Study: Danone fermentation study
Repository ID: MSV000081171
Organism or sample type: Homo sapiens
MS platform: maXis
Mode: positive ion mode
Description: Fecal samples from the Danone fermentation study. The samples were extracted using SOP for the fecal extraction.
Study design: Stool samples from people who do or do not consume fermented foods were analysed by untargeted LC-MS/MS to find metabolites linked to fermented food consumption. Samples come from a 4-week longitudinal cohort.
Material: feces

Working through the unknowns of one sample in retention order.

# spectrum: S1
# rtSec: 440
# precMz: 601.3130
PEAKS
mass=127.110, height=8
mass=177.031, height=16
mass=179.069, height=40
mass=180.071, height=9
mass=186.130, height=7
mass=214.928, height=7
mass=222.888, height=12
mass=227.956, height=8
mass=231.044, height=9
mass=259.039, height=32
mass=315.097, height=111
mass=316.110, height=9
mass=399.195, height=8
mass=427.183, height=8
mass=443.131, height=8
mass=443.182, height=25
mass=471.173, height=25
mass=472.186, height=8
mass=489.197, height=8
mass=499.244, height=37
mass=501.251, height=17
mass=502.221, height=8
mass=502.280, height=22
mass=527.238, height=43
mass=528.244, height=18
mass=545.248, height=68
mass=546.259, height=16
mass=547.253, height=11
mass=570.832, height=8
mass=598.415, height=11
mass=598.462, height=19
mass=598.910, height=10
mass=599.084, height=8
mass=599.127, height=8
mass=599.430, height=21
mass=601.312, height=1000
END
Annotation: Ion C28H51NaO10P+, likely [M+Na]+ of C28H51O10P; structure open. A better scan would help confirm this. (p = 0.78).
Peak formulas, by exact mass: 179.069 = C8H12NaO3+ | 427.183 = C19H33NaO7P+ | 443.182 = C19H33NaO8P+ | 471.173 = C20H33NaO9P+ | 527.238 = C24H41NaO9P+ (loss of C4H10O) | 528.244 = C24H42NaO9P+• | 545.248 = C24H43NaO10P+ (loss of C4H8) | 601.312 = C28H51NaO10P+ (precursor)

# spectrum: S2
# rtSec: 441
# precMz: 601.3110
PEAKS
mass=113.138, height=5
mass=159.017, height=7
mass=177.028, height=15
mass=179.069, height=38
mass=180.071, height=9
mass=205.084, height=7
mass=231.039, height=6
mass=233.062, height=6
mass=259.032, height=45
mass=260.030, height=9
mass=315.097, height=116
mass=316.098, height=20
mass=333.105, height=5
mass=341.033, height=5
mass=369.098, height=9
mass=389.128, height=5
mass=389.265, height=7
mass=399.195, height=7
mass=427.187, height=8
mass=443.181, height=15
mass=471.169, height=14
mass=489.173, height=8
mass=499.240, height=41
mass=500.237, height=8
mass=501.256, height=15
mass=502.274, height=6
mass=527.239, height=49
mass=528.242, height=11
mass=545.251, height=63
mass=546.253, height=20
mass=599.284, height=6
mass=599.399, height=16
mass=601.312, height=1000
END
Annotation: Ion C28H51NaO10P+, likely [M+Na]+ of C28H51O10P; structure open. (p = 0.82).
Peak formulas, by exact mass: 159.017 = C4H9NaO3P+ | 177.028 = C4H11NaO4P+ | 179.069 = C10H11O3+ | 205.084 = C10H14NaO3+ | 231.039 = C7H13NaO5P+ | 233.062 = C7H14NaO7+ | 315.097 = C12H21NaO6P+ | 333.105 = C12H23NaO7P+ | 389.265 = C22H38NaO4+ | 427.187 = C19H33NaO7P+ | 443.181 = C19H33NaO8P+ | 499.240 = C23H41NaO8P+ | 501.256 = C23H43NaO8P+ | 527.239 = C24H41NaO9P+ (loss of C4H10O) | 601.312 = C28H51NaO10P+ (precursor)

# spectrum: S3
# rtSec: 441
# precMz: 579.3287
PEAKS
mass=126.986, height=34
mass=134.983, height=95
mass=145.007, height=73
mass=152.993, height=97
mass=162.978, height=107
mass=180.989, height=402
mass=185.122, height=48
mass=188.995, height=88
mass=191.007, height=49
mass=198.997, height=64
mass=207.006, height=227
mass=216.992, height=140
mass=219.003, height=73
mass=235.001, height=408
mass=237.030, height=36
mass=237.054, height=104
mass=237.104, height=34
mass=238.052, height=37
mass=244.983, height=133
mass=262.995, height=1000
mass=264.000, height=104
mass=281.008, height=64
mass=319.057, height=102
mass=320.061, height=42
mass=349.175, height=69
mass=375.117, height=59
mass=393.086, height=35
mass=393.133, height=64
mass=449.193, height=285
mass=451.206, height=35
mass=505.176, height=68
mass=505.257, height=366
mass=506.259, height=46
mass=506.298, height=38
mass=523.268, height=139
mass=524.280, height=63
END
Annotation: Tentative composition C28H52O10P+. (p = 0.67).
Peak formulas, by exact mass: 134.983 = C3H4O4P+ | 162.978 = C4H4O5P+ | 180.989 = C4H6O6P+ | 188.995 = C6H6O5P+ | 207.006 = C6H8O6P+ | 235.001 = C7H8O7P+ | 237.054 = C15H9O3+ | 244.983 = C8H6O7P+ | 262.995 = C8H8O8P+ | 449.193 = C20H34O9P+ | 505.257 = C24H42O9P+ (loss of C4H10O) | 523.268 = C24H44O10P+ (loss of C4H8)

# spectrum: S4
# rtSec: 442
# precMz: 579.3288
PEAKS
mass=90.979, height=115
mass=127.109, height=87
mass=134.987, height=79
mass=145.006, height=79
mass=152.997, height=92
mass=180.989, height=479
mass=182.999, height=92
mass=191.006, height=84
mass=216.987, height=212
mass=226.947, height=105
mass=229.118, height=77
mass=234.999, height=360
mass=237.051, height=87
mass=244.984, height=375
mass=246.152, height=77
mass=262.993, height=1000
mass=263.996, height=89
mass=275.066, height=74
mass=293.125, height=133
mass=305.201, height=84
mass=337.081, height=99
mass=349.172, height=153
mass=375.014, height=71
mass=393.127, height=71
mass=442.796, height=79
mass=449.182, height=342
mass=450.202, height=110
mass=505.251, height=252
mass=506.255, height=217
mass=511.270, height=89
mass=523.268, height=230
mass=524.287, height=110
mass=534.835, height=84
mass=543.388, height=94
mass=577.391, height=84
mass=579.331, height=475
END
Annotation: Tentative composition C28H52O10P+. A better scan would help confirm this.

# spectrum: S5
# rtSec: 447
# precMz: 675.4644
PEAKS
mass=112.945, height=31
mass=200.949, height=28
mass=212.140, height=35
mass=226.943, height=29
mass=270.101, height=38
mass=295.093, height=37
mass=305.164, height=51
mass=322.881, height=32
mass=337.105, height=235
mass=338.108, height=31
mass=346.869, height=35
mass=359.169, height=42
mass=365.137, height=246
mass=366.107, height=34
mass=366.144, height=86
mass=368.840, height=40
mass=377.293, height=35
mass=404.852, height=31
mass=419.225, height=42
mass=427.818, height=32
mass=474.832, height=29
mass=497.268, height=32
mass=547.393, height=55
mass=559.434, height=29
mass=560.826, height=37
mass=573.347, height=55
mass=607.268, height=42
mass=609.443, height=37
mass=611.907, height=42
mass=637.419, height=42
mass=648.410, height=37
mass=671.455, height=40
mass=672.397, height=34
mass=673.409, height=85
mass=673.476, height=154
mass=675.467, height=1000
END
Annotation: The ion is C34H68NaO11+. Another ion of the same compound would help confirm this.

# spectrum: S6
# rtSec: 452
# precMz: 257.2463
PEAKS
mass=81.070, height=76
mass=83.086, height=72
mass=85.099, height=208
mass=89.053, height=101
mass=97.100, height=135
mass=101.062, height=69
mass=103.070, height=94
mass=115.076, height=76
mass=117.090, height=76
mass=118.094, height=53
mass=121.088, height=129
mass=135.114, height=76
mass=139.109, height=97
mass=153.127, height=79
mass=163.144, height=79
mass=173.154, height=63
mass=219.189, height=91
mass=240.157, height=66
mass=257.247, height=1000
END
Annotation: Ion C16H33O2+, likely [M+H]+ of C16H32O2; structure open.

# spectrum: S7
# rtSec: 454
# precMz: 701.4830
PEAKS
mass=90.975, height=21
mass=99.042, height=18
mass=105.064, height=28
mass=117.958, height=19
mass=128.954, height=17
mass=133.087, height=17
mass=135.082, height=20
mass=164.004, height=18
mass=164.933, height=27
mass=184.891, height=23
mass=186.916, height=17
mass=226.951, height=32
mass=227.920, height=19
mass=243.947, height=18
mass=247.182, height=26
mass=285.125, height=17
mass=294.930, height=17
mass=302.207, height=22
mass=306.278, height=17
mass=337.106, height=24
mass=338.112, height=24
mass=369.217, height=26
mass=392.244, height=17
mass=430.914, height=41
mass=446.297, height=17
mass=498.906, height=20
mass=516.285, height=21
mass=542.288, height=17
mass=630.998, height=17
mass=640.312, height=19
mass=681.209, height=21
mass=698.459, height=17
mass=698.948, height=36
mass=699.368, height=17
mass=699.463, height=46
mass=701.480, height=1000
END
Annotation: Tentative composition C36H70NaO11+. A better scan would help confirm this.

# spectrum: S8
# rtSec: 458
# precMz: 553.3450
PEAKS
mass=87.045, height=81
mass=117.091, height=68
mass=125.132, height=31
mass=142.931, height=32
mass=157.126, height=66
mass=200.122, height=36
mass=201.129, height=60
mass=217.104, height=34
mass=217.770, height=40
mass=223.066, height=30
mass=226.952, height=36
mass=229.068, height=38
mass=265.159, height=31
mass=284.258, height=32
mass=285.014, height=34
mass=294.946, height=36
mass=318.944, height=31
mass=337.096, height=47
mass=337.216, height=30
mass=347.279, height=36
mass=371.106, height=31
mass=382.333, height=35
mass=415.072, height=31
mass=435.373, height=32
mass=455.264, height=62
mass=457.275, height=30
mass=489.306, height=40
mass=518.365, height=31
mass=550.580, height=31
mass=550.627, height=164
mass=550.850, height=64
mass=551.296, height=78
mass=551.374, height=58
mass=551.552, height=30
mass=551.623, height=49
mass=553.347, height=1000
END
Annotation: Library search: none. Formula: undetermined. By mass alone: 125.132 C9H17+, 117.091 C6H13O2+.

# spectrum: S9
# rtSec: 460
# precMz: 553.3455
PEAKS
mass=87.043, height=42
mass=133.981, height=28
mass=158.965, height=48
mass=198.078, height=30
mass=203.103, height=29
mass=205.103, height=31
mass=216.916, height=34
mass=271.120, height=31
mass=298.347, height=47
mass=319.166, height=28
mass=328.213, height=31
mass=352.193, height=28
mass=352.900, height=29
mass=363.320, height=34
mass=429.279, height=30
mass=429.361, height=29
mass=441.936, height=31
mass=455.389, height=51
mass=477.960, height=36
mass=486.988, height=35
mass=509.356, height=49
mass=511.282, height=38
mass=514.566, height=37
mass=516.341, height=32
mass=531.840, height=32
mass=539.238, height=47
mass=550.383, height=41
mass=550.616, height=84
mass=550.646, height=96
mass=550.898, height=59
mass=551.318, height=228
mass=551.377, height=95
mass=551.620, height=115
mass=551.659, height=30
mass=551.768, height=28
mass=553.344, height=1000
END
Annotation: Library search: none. Formula: undetermined. Losses from the precursor: CO2 to 509.356. By mass alone: 87.043 C4H7O2+.

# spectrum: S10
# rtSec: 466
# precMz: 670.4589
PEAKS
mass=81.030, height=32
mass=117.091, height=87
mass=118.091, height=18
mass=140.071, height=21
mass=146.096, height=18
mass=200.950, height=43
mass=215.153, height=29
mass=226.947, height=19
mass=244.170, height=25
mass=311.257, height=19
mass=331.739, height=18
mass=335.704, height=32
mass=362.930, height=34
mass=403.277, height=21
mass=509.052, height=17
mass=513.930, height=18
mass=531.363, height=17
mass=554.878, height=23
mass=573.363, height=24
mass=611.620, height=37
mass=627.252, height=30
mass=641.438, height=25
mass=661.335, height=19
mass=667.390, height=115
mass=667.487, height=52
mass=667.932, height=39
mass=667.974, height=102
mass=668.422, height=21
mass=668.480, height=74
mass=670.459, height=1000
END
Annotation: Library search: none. Formula: undetermined. By mass alone: 146.096 C10H12N+, 140.071 C7H10NO2+.

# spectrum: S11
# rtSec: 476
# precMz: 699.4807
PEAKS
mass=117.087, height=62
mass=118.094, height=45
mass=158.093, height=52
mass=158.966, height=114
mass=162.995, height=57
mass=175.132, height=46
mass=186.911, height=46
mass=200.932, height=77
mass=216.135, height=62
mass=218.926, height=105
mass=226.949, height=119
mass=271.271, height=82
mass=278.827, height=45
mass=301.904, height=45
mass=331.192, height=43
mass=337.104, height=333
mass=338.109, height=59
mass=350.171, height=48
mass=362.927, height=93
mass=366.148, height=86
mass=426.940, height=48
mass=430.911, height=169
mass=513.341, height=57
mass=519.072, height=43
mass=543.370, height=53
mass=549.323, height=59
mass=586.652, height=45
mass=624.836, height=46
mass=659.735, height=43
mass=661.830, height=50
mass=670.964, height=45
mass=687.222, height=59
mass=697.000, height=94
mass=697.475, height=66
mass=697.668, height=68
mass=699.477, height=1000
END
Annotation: Tentative composition C40H68NaO8+. Another ion of the same compound would help confirm this.

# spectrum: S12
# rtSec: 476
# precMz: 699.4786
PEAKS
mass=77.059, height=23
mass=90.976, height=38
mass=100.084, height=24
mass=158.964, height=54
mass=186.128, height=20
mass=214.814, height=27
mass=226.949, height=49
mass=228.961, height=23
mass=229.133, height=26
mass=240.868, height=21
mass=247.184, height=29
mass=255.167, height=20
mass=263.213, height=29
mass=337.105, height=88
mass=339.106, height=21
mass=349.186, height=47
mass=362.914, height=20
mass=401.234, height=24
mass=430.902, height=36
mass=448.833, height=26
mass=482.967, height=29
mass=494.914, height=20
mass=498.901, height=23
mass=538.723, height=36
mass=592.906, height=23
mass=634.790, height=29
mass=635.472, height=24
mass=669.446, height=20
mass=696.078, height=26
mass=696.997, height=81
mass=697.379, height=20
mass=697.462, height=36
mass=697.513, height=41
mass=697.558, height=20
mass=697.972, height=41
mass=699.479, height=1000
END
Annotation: Tentative composition C40H68NaO8+. Another ion of the same compound would help confirm this.

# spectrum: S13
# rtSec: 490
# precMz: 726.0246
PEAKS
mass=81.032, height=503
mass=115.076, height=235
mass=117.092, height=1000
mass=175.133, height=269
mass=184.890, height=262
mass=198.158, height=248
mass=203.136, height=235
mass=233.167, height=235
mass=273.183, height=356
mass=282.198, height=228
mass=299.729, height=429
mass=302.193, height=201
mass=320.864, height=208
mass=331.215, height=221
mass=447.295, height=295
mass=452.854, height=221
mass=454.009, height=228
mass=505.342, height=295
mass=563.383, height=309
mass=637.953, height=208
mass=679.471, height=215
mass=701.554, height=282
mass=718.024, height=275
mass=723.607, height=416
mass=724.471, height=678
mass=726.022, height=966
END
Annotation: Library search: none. Formula: undetermined. By mass alone: 117.092 C6H13O2+, 115.076 C6H11O2+.

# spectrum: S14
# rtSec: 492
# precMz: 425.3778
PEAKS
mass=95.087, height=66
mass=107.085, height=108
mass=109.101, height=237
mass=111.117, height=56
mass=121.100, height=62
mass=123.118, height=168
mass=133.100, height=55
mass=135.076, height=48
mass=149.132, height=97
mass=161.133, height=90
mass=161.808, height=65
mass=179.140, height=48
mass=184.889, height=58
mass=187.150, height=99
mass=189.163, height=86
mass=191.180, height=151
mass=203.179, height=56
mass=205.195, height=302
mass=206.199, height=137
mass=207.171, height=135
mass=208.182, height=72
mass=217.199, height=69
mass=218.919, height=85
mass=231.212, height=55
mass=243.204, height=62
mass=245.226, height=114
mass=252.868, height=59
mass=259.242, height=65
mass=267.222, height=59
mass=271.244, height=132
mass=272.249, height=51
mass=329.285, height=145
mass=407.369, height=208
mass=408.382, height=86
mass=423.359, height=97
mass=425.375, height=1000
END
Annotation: The ion is C30H49O+.

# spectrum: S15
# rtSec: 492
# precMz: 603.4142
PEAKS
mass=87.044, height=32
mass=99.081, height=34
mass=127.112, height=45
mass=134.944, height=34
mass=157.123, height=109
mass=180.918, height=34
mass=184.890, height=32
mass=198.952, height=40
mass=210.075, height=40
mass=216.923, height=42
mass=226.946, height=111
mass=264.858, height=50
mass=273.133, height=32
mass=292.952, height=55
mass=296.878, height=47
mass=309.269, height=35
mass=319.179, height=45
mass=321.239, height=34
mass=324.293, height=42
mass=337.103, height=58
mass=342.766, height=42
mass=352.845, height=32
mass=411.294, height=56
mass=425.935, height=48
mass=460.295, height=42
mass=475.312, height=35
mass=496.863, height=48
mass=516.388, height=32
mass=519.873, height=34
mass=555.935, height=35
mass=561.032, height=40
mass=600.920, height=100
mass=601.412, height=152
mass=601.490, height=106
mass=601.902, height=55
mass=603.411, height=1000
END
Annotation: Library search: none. Formula: undetermined. By mass alone: 127.112 C8H15O+, 99.081 C6H11O+, 87.044 C4H7O2+.

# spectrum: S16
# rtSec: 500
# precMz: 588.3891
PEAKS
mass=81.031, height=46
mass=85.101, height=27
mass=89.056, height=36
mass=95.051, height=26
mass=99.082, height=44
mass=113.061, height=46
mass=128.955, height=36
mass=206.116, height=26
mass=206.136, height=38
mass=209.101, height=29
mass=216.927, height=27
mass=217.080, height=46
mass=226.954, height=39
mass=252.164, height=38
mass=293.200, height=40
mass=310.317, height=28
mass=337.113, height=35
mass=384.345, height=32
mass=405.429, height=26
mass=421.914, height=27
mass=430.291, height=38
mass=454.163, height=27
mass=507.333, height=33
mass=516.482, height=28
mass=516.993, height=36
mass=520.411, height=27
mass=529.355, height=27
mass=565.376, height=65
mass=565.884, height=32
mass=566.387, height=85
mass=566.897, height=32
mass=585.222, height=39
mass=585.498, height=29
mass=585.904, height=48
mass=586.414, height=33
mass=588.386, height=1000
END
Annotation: Tentative composition C34H54NO7+.
